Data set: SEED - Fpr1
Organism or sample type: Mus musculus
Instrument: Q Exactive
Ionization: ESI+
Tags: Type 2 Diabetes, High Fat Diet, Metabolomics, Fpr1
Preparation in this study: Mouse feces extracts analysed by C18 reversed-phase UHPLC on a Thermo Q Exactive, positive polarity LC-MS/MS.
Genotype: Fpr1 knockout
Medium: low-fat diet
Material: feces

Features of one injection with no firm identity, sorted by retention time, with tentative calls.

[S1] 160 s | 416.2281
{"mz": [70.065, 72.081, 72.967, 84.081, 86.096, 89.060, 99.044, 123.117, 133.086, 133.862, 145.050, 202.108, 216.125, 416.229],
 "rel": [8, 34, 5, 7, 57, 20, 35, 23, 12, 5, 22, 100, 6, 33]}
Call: C20H34NO8+; most likely C20H33NO8 as [M+H]+. No structure assigned. This scan alone may not settle the call.
Peaks:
- 416.229 = C20H34NO8+ precursor
- 202.108 = C9H16NO4+
- 145.050 = C6H9O4+
- 133.086 = C6H13O3+
- 123.117 = C9H15+
- 99.044 = C5H7O2+
- 89.060 = C4H9O2+
- 86.096 = C5H12N+
- 84.081 = C5H10N+
- 72.081 = C4H10N+
- 70.065 = C4H8N+

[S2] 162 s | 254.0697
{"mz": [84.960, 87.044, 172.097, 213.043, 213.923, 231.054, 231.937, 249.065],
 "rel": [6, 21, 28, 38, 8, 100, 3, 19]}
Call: Reads as metal adduct ion. This scan alone may not settle the call.

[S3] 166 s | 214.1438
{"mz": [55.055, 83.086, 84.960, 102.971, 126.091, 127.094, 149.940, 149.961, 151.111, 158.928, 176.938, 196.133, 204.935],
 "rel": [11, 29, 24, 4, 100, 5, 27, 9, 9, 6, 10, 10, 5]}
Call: The ion is C11H20NO3+. This scan alone may not settle the call.
Peaks:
- 196.133 = C11H18NO2+ (H2O lost)
- 151.111 = C10H15O+ (CH5NO2 lost)
- 126.091 = C7H12NO+ (C4H8O2 lost)
- 83.086 = C6H11+
- 55.055 = C4H7+
Candidates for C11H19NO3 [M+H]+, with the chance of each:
- 0.22 Ecgonine ethyl ester, CCOC(=O)C1C(O)CC2CCC1N2C
- 0.78 none of these

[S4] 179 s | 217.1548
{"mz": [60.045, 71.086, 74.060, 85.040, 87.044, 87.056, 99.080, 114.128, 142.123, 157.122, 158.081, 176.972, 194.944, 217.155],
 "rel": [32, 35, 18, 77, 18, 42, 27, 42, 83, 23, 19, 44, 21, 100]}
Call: C10H21N2O3+; most likely C10H20N2O3 as [M+H]+. No structure assigned.
Peaks:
- 217.155 = C10H21N2O3+ precursor
- 158.081 = C7H12NO3+ (C3H9N lost)
- 157.122 = C9H17O2+ (CH4N2O lost)
- 142.123 = C8H16NO+ (C2H5NO2 lost)
- 114.128 = C7H16N+
- 99.080 = C6H11O+
- 87.056 = C3H7N2O+
- 85.040 = C3H5N2O+
- 74.060 = C3H8NO+
- 71.086 = C5H11+
- 60.045 = C2H6NO+

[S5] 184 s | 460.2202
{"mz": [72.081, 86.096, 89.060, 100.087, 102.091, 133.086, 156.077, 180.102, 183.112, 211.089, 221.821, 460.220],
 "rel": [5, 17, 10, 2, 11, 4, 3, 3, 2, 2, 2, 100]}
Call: [M+Na]+ of C25H31N3O4; a weak lead is Dicoumaroyl Spermidine, O=C(C=Cc1ccc(O)cc1)NCCCCNCCCNC(=O)C=Cc1ccc(O)cc1 or something close to it. This ion alone may not settle the call.
Peaks:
- 460.220 = C25H31N3NaO4+ precursor
- 180.102 = C10H14NO2+
- 156.077 = C6H10N3O2+
- 102.091 = C5H12NO+
- 100.087 = C4H10N3+
- 86.096 = C5H12N+
- 72.081 = C4H10N+

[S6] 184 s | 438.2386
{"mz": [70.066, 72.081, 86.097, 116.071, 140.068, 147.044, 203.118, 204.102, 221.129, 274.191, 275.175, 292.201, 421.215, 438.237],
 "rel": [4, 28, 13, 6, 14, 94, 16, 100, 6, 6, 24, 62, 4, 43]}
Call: Tentatively Dicoumaroyl Spermidine, O=C(C=Cc1ccc(O)cc1)NCCCCNCCCNC(=O)C=Cc1ccc(O)cc1 (C25H31N3O4, [M+H]+).
Peaks:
- 438.237 = C25H32N3O4+ precursor
- 275.175 = C16H23N2O2+
- 274.191 = C16H24N3O+
- 221.129 = C12H17N2O2+
- 204.102 = C12H14NO2+
- 203.118 = C12H15N2O+
- 147.044 = C9H7O2+
- 116.071 = C5H10NO2+
- 86.097 = C5H12N+
- 72.081 = C4H10N+
- 70.066 = C4H8N+
Candidates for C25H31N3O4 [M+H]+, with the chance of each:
- 0.51 Dicoumaroyl Spermidine, O=C(C=Cc1ccc(O)cc1)NCCCCNCCCNC(=O)C=Cc1ccc(O)cc1
- 0.09 O=C1CC(c2ccc(O)cc2)NCCCN(C(=O)C=Cc2ccc(O)cc2)CCCCN1
- 0.03 O=C1CC(c2ccc(O)cc2)NCCCCN(C(=O)C=Cc2ccc(O)cc2)CCCN1 (in silico)
- 0.37 none of these

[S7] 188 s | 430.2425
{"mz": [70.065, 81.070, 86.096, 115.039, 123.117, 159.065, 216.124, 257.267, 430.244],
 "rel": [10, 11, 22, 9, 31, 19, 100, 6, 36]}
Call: Ion formula probably C21H36NO8+.
Peaks:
- 430.244 = C21H36NO8+ precursor
- 216.124 = C10H18NO4+
- 159.065 = C7H11O4+
- 123.117 = C9H15+
- 115.039 = C5H7O3+
- 86.096 = C5H12N+
- 81.070 = C6H9+
- 70.065 = C4H8N+
Candidates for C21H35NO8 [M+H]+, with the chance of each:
- 0.14 CC1(C)CC(OC(=O)CCCC(=O)O)CC(C)(C)N1CCOC(=O)CCCC(=O)O (in silico)
- 0.86 none of these

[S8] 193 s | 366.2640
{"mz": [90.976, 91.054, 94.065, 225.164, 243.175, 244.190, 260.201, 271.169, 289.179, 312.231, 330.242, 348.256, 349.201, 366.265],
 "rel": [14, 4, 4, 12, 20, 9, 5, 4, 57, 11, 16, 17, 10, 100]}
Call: C21H36NO4+; most likely C21H35NO4 as [M+H]+. No structure assigned.

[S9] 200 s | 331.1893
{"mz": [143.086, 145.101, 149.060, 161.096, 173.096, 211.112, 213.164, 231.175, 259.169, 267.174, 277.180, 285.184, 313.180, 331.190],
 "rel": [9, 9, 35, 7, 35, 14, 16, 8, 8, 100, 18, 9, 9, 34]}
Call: C20H27O4+; most likely C20H26O4 as [M+H]+. No structure assigned.
Peaks:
- 331.190 = C20H27O4+ precursor
- 313.180 = C20H25O3+ (H2O lost)
- 277.180 = C17H25O3+ (C3H2O lost)
- 267.174 = C19H23O+ (CH2O2 + H2O lost)
- 259.169 = C17H23O2+ (C3H4O2 lost)
- 231.175 = C16H23O+
- 213.164 = C16H21+
- 211.112 = C15H15O+
- 173.096 = C12H13O+
- 161.096 = C11H13O+
- 149.060 = C9H9O2+
- 145.101 = C11H13+
- 143.086 = C11H11+
Candidates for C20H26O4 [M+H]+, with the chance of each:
- 0.06 15-Hydroxy-7-oxodehydroabietic acid, CC(C)(O)c1ccc2c(c1)C(=O)CC1C(C)(C(=O)O)CCCC21C
- 0.04 C=C1C(=O)C23CCC4C(C)(C(=O)O)CCCC4(C)C2=CCC1(O)C3
- 0.90 none of these

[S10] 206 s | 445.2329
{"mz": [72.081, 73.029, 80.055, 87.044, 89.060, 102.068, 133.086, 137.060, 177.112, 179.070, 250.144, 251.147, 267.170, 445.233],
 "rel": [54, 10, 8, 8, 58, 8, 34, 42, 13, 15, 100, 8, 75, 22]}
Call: [M+H]+ of C24H32N2O6; a weak lead is JBIR-94, COc1cc(CCC(=O)NCCCCNC(=O)CCc2ccc(O)c(OC)c2)ccc1O or something close to it.
Peaks:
- 445.233 = C24H33N2O6+ precursor
- 267.170 = C14H23N2O3+
- 250.144 = C14H20NO3+
- 179.070 = C10H11O3+
- 137.060 = C8H9O2+
- 87.044 = C4H7O2+
- 73.029 = C3H5O2+
- 72.081 = C4H10N+
Candidates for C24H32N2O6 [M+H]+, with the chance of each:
- 0.41 JBIR-94, COc1cc(CCC(=O)NCCCCNC(=O)CCc2ccc(O)c(OC)c2)ccc1O
- 0.03 COc1ccc(CCC(=O)NCCCCNC(=O)CCc2ccc(OC)c(O)c2)cc1O (in silico)
- 0.56 none of these

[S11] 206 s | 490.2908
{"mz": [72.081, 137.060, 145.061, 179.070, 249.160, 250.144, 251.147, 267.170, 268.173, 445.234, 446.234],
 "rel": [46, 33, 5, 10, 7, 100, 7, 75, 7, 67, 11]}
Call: Ion formula probably C26H40N3O6+.
Peaks:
- 445.234 = C24H33N2O6+ (C2H7N lost)
- 267.170 = C14H23N2O3+
- 250.144 = C14H20NO3+
- 249.160 = C14H21N2O2+
- 179.070 = C10H11O3+
- 145.061 = C5H9N2O3+
- 137.060 = C8H9O2+
- 72.081 = C4H10N+

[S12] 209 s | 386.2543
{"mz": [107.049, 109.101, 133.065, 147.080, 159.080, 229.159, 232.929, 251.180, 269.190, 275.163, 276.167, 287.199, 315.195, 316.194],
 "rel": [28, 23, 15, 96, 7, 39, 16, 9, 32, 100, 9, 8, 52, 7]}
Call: Ion formula probably C20H36NO6+. This ion alone may not settle the call.
Peaks:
- 315.195 = C20H27O3+ (H9NO3 lost)
- 275.163 = C17H23O3+
- 269.190 = C19H25O+
- 251.180 = C19H23+
- 159.080 = C11H11O+
- 147.080 = C10H11O+
- 133.065 = C9H9O+
- 109.101 = C8H13+
- 107.049 = C7H7O+

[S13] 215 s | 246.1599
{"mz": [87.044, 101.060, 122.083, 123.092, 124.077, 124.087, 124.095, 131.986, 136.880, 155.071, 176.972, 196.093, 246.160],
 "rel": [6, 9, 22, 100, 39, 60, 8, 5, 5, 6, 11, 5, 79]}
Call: Small ions: 124.087 C6H10N3+, 123.092 C7H11N2+.

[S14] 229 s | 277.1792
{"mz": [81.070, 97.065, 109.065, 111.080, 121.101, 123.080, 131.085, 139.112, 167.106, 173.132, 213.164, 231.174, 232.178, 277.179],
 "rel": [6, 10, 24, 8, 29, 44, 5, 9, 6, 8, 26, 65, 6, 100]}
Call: Tentatively 13-Keto-8(14)-Podocarpen-18-oic acid, CC1(C(=O)O)CCCC2(C)C3CCC(=O)C=C3CCC12 (C17H24O3, [M+H]+).
Peaks:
- 277.179 = C17H25O3+ precursor
- 231.174 = C16H23O+ (CH2O2 lost)
- 213.164 = C16H21+ (CH2O2 + H2O lost)
- 173.132 = C13H17+
- 167.106 = C10H15O2+
- 139.112 = C9H15O+
- 131.085 = C10H11+
- 123.080 = C8H11O+
- 121.101 = C9H13+
- 111.080 = C7H11O+
- 109.065 = C7H9O+
- 97.065 = C6H9O+
- 81.070 = C6H9+
Candidates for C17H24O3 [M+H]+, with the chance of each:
- 0.61 13-Keto-8(14)-Podocarpen-18-oic acid, CC1(C(=O)O)CCCC2(C)C3CCC(=O)C=C3CCC12
- 0.04 CC1(C(=O)O)CCC2C(CCC3=CC(=O)CCC32C)C1
- 0.03 CC(C)=C1CC(C)(C(=O)O)C23CCCC12CC(=O)CC3
- 0.32 none of these

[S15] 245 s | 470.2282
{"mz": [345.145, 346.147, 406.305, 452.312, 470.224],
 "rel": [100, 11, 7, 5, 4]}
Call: Candidate ion formulas, none certain: C25H32N3O6+ 0.45.
